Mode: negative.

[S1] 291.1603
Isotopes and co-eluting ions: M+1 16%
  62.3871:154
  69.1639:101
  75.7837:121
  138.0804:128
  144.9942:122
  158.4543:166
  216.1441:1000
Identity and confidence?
Tentative composition C17H23O4-. A better scan would help confirm this. Some main peaks are unassigned, so the spectrum may be mixed. Eluted at 17 s. CE 40.

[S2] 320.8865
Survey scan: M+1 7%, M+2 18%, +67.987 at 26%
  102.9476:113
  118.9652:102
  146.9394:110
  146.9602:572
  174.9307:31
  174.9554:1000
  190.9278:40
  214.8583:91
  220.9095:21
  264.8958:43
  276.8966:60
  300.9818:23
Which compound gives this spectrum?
Reads as inorganic or metal-containing ion. Eluted at 33 s. CE 40.

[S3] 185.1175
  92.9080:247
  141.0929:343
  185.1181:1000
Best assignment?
Tentative composition C10H17O3-. Possibly formed in the source. The spectrum may be mixed. Eluted at 26 s. CE 40.

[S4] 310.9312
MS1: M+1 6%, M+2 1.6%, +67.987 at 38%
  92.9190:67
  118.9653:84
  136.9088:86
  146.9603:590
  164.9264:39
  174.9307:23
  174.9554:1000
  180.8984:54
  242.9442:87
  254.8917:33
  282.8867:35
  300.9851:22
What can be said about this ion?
Reads as inorganic or metal-containing ion. Eluted at 33 s. CE 40.

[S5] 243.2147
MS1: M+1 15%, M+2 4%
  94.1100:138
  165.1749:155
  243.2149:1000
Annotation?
Tentative composition C15H29O2-. The selected precursor is its M+2 isotope peak. Eluted at 4 s. CE 40.

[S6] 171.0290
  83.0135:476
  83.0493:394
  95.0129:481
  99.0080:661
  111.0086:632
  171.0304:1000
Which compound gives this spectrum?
Tentative composition C7H7O5-. Another ion of the same compound would help confirm this. The spectrum may be mixed. Eluted at 4 s. CE 40.
Assigned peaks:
  83.0135 C4H3O2- loss of C3H4O3
  83.0493 C5H7O- loss of C2O4
  95.0129 C5H3O2- loss of C2H4O3
  99.0080 C4H3O3- loss of C3H4O2
  111.0086 C5H3O3- loss of C2H4O2
  171.0304 C7H7O5- (precursor)

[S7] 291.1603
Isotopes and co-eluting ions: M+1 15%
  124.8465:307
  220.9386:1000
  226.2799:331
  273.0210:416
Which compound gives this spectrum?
Tentative composition C17H23O4-. A better scan would help confirm this. Some main peaks are unassigned, so the spectrum may be mixed. Eluted at 29 s. CE 40.

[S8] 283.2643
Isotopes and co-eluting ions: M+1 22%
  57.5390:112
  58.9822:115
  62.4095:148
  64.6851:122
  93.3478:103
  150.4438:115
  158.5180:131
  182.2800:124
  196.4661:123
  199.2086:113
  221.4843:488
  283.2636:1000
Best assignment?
Composition C18H35O2-; not identified further. A better scan would help confirm this. Some main peaks are unassigned, so the spectrum may be mixed. Eluted at 30 s. CE 40.

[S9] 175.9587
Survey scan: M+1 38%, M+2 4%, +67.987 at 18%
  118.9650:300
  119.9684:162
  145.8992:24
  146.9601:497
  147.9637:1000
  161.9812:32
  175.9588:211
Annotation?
Reads as inorganic or metal-containing ion. Eluted at 33 s. CE 40.

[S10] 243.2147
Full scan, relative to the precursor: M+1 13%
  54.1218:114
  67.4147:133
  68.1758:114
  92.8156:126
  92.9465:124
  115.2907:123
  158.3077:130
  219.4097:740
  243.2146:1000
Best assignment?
Tentative composition C15H29O2-. The selected precursor is its M+2 isotope peak. Eluted at 15 s. CE 40.

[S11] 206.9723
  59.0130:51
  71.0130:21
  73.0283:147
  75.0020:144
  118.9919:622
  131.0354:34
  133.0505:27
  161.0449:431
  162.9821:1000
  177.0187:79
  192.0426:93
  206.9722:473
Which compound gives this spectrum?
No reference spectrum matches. No formula scored well. Mass differences fit CO2 to 162.9821. The spectrum may be mixed. Eluted at 33 s. CE 40.

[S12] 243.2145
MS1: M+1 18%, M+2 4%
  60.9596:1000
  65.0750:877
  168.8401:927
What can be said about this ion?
Tentative composition C15H29O2-. The selected precursor is its M+2 isotope peak. Eluted at 26 s. CE 40.

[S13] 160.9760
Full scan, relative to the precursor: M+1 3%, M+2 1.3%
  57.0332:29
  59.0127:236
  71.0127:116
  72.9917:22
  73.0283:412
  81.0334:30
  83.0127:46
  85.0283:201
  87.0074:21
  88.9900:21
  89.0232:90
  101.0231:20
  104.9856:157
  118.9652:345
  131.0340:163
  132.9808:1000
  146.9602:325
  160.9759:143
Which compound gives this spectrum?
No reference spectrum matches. No formula scored well. Mass differences fit CO to 132.9808, C2H2O to 118.9652. Eluted at 33 s. CE 40.

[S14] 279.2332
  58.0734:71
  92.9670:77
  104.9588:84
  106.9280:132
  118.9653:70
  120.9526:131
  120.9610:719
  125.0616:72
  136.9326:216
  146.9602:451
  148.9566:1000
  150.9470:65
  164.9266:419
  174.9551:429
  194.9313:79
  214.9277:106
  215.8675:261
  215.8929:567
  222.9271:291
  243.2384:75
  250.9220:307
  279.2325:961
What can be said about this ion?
Tentative composition C18H31O2-. Some main peaks are unassigned, so the spectrum may be mixed. The spectrum may be mixed. Eluted at 33 s. CE 40.

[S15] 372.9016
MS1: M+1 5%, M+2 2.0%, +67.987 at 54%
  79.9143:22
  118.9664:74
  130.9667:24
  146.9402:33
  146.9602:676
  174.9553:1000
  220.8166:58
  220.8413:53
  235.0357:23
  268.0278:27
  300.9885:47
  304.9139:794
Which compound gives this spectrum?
Reads as inorganic or metal-containing ion. Eluted at 33 s. CE 40.

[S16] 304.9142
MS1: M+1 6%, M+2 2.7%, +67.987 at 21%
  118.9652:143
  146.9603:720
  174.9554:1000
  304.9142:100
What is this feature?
Reads as inorganic or metal-containing ion. Eluted at 33 s. CE 40.

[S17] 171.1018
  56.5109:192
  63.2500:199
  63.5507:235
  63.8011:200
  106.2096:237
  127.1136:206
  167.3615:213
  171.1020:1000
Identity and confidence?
Tentative composition C9H15O3-. A better scan would help confirm this. The spectrum may be mixed. Eluted at 15 s. CE 40.

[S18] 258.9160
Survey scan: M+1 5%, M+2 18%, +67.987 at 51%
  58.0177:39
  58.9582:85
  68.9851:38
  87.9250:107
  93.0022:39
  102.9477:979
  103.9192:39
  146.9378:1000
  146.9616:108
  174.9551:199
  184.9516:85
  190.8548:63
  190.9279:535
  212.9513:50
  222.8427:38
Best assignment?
Reads as inorganic or metal-containing ion. Eluted at 33 s. CE 40.

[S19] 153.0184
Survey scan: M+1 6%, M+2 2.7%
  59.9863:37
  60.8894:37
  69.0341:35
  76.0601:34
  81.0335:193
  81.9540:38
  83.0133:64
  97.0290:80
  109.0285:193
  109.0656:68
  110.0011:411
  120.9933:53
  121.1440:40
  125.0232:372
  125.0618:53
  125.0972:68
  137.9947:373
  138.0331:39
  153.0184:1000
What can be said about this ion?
Ion C7H5O4-, likely [M-H]- of C7H6O4; structure open. Eluted at 14 s. CE 40.
Assigned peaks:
  69.0341 C4H5O- loss of C3O3
  81.0335 C5H5O- loss of C2O3
  83.0133 C4H3O2- loss of C3H2O2
  97.0290 C5H5O2- loss of C2O2
  109.0285 C6H5O2- loss of CO2
  125.0232 C6H5O3- loss of CO
  153.0184 C7H5O4- (precursor)

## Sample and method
Source: Triticum aestivum
Acquired on: Thermo Q Exactive HF-X Orbitrap
Run details: strain: Zhengmai 7698; material: grain; extract: 80% methanol; method: negative polarity, C18; chromatography: Reversed phase; Thermo Hypersil GOLD C18 (100 x 2.1mm, 1.9um); cultivar: ZM7698
Project: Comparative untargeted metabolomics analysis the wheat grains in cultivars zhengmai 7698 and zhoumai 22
